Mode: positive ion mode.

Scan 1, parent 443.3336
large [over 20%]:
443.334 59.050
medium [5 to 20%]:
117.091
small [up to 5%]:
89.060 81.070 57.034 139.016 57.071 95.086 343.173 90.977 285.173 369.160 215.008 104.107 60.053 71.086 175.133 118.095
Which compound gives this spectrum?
Tentative composition C23H48NaO6+. Eluted at 1499 s.
Structure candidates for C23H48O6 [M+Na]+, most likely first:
  CCCCCCCCOC(C)COC(C)COC(C)COC(C)COC(C)CO 9%
  CCCCCCCCOCC(C)OCC(C)OCC(C)OCC(C)OCC(C)O (in silico) 7%
  CCCCOCC(C)OCC(C)OCC(C)OCC(C)OCC(C)OCCCC 4%
  none of these 80%

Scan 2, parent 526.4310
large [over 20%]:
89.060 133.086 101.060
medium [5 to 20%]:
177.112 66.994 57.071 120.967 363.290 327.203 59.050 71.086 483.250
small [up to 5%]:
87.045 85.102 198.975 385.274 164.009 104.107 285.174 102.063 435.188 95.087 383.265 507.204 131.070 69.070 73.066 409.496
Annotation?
Assigned ions: 327.203 C14H31O8+, 101.060 C5H9O2+, 71.086 C5H11+, 59.050 C3H7O+, 57.071 C4H9+. Tentatively CCCCCCCCCCCCCOCCOCCOCCOCCOCCOCCOCCO or a related isomer (C27H56O8, [M+NH4]+). Likely class: Organooxygen compounds. Eluted at 1500 s.
Structure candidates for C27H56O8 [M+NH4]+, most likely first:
  CCCCCCCCCCCCCOCCOCCOCCOCCOCCOCCOCCO 66%
  CC(C)CCCCCCCCCCOCCOCCOCCOCCOCCOCCOCCO 4%
  none of these 30%

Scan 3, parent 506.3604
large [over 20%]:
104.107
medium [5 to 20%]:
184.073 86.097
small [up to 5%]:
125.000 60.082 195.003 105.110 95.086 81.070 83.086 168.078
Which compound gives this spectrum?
Fragment formulas: 184.073 C5H15NO4P+, 104.107 C5H14NO+, 86.097 C5H12N+. Likely the lipid LPC O-18:2 (C26H52NO6P, [M+H]+). Eluted at 1500 s.

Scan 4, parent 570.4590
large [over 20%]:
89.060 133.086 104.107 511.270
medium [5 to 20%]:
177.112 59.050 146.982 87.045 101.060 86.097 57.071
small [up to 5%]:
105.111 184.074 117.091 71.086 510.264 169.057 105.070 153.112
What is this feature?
Main product ions: 177.112 C8H17O4+, 133.086 C6H13O3+, 101.060 C5H9O2+, 89.060 C4H9O2+, 87.045 C4H7O2+, 59.050 C3H7O+. Tentative composition C29H64NO9+. Eluted at 1500 s.

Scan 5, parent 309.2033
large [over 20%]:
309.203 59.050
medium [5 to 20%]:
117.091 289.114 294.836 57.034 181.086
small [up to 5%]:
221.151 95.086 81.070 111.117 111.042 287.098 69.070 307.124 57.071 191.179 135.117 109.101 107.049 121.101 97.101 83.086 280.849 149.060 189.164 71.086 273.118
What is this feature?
Peaks explained: 117.091 C6H13O2+, 111.117 C8H15+, 95.086 C7H11+, 81.070 C6H9+, 59.050 C3H7O+, 57.034 C3H5O+. Tentatively 3-butanoyloxydodecanoic acid, CCCCCCCCCC(CC(=O)O)OC(=O)CCC or a related isomer (C16H30O4, [M+Na]+). Eluted at 1501 s.
Structure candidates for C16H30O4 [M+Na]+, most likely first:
  3-butanoyloxydodecanoic acid, CCCCCCCCCC(CC(=O)O)OC(=O)CCC 38%
  none of these 62%

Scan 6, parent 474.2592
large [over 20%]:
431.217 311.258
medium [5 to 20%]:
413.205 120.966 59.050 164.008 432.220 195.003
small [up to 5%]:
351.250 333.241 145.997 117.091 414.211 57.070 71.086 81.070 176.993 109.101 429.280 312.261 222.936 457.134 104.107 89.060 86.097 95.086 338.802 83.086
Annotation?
Assigned ions: 431.217 C19H37NaO7P+, 311.258 C19H35O3+. Tentatively the lipid LPE 16:1 (C21H42NO7P, [M+Na]+). Eluted at 1501 s.

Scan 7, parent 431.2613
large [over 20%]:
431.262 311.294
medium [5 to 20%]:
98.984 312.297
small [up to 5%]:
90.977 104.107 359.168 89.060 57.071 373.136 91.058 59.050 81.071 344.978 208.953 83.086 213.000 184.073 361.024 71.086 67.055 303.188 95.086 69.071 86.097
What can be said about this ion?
Composition C20H40NaO8+; not identified further. Another ion of the same compound would help confirm this. Eluted at 1502 s.

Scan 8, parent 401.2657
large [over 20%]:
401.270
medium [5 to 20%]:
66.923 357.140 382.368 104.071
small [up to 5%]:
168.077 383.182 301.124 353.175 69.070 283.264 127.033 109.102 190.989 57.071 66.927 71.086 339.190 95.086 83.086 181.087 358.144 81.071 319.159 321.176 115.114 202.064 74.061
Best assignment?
By mass alone: 168.077 C7H10N3O2+, 109.102 C8H13+, 104.071 C4H10NO2+, 69.070 C5H9+, 57.071 C4H9+. Eluted at 1503 s.

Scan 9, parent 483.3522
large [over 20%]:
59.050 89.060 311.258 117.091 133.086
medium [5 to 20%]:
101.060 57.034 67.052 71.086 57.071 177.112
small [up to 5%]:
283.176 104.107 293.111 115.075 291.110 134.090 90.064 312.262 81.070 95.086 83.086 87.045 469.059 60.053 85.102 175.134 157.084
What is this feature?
[M+H]+ of C24H50O9; probably PPG (8), CC(O)COC(C)COC(C)COC(C)COC(C)COC(C)COC(C)COC(C)CO or a near isomer. Likely class: Organooxygen compounds. Eluted at 1503 s.
Structure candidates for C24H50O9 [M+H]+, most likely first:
  PPG (8), CC(O)COC(C)COC(C)COC(C)COC(C)COC(C)COC(C)COC(C)CO 25%
  CC(O)COC(C)COC(C)COC(C)COCC(C)OCC(C)OCC(C)OCC(C)O 12%
  none of these 63%

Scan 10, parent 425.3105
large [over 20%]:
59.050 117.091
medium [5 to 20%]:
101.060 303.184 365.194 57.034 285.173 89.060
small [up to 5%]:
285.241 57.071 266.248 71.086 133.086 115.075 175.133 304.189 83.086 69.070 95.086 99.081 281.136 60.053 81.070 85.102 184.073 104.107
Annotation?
Fragment formulas: 117.091 C6H13O2+, 101.060 C5H9O2+, 89.060 C4H9O2+, 59.050 C3H7O+, 57.034 C3H5O+. [M+H]+ of C21H44O8; best candidate, uncertain: PPG (7), CC(O)COC(C)COC(C)COC(C)COC(C)COC(C)COC(C)CO. Likely class: Organooxygen compounds. Eluted at 1504 s.
Structure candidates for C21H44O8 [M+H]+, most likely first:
  PPG (7), CC(O)COC(C)COC(C)COC(C)COC(C)COC(C)COC(C)CO 70%
  none of these 30%

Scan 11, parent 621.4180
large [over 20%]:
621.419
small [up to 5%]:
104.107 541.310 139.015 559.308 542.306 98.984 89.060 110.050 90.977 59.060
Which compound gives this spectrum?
Composition C30H62NaO11+; not identified further. Another ion of the same compound would help confirm this. Eluted at 1504 s.

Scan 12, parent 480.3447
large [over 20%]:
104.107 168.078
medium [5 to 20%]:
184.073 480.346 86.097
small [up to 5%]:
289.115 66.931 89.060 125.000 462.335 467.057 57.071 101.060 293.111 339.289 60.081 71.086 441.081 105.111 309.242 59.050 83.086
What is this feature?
Assigned ions: 184.073 C5H15NO4P+, 168.078 C5H15NO3P+, 104.107 C5H14NO+, 86.097 C5H12N+. C24H51NO6P+; most likely C24H50NO6P as [M+H]+. No structure assigned. Likely class: Glycerophospholipids. Eluted at 1505 s.

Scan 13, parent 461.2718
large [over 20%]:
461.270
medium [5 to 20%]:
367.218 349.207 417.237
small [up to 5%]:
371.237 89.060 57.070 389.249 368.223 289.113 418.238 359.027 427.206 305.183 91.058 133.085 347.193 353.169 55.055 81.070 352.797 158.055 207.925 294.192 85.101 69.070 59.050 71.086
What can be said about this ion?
By mass alone: 89.060 C4H9O2+, 85.101 C6H13+, 81.070 C6H9+, 69.070 C5H9+, 57.070 C4H9+. Eluted at 1505 s.

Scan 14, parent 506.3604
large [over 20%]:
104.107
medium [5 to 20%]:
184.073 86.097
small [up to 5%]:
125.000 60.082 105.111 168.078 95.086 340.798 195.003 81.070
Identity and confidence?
Fragments: 184.073 C5H15NO4P+, 104.107 C5H14NO+, 86.097 C5H12N+. Likely the lipid LPC O-18:2 (C26H52NO6P, [M+H]+). Eluted at 1506 s.

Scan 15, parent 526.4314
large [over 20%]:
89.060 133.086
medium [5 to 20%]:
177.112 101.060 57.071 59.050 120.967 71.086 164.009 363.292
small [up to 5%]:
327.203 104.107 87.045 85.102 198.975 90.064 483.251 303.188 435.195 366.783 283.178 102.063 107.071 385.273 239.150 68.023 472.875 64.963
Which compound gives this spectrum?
Peaks explained: 101.060 C5H9O2+, 59.050 C3H7O+, 57.071 C4H9+. Tentatively CCCCCCCCCCCCCOCCOCCOCCOCCOCCOCCOCCO or a related isomer (C27H56O8, [M+NH4]+). Likely class: Organooxygen compounds. Eluted at 1506 s.
Structure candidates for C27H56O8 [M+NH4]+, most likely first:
  CCCCCCCCCCCCCOCCOCCOCCOCCOCCOCCOCCO 67%
  CC(C)CCCCCCCCCCOCCOCCOCCOCCOCCOCCOCCO 4%
  none of these 29%

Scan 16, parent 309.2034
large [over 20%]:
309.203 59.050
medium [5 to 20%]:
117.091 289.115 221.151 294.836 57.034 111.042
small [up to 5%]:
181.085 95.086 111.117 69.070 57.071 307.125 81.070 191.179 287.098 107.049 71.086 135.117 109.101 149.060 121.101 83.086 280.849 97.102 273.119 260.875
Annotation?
Main product ions: 117.091 C6H13O2+, 111.042 C4H8NaO2+, 59.050 C3H7O+, 57.034 C3H5O+. Tentatively 3-butanoyloxydodecanoic acid, CCCCCCCCCC(CC(=O)O)OC(=O)CCC or a related isomer (C16H30O4, [M+Na]+). Eluted at 1506 s.
Structure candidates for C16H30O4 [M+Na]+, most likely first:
  3-butanoyloxydodecanoic acid, CCCCCCCCCC(CC(=O)O)OC(=O)CCC 38%
  none of these 62%

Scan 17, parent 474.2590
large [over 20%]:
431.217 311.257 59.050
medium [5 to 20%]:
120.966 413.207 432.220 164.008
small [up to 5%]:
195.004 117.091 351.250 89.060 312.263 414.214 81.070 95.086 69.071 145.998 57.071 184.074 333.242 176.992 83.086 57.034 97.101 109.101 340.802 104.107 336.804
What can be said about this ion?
Tentatively the lipid LPE 16:1 (C21H42NO7P, [M+Na]+). Eluted at 1507 s.

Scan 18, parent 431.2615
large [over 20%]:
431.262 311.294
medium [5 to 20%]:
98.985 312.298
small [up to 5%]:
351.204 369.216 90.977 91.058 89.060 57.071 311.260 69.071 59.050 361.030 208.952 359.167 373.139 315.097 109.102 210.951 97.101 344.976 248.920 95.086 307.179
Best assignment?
Composition C20H40NaO8+; not identified further. Another ion of the same compound would help confirm this. Eluted at 1508 s.

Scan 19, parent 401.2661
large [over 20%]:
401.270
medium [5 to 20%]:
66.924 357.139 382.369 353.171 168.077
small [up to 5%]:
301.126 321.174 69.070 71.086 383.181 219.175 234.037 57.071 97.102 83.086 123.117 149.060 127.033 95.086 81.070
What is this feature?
By mass alone: 123.117 C9H15+, 95.086 C7H11+, 83.086 C6H11+, 71.086 C5H11+, 69.070 C5H9+. Eluted at 1508 s.

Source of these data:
Organism or sample type: Bathymodiolus puteoserpentis
Mass spectrometer: Q Exactive
Preparation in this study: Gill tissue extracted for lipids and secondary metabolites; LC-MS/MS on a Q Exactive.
This injection: material: gill tissue
Project: Bathymodiolus comp
Keywords: metabolomics
MassIVE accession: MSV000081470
